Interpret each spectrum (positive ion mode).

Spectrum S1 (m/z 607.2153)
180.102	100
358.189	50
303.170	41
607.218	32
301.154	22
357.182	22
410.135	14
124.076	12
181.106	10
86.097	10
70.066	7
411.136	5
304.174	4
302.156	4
Fragments with one fitting formula: 86.097 C5H12N+, 70.066 C4H8N+. Elutes at 3.5 min.

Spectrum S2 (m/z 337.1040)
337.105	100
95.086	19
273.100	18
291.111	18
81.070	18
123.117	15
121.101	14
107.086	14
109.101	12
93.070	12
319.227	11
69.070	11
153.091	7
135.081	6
Fragments with one fitting formula: 123.117 C9H15+, 121.101 C9H13+, 109.101 C8H13+, 107.086 C8H11+, 95.086 C7H11+, 93.070 C7H9+, 81.070 C6H9+, 69.070 C5H9+. Ranked ion formulas (unconfirmed): C15H17N2O7+ (91% of fragment height). Elutes at 3.5 min.

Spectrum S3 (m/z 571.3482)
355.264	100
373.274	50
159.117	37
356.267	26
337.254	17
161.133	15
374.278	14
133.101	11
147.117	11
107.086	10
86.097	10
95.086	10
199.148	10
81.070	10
Fragments with one fitting formula: 161.133 C12H17+, 159.117 C12H15+, 147.117 C11H15+, 133.101 C10H13+, 107.086 C8H11+, 95.086 C7H11+, 86.097 C5H12N+, 81.070 C6H9+. Elutes at 3.5 min.

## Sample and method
Species: Mus musculus
Instrument: QExactive
Study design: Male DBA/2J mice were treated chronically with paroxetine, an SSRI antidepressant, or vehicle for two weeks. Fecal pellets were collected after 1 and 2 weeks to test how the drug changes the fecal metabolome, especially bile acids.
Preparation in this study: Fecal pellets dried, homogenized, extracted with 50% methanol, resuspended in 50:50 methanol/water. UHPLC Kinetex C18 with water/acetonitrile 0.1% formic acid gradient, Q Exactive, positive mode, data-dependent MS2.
Material: feces
Time: 2 weeks
Strain: DBA/2J
Dataset: Mouse Paroxetine administration
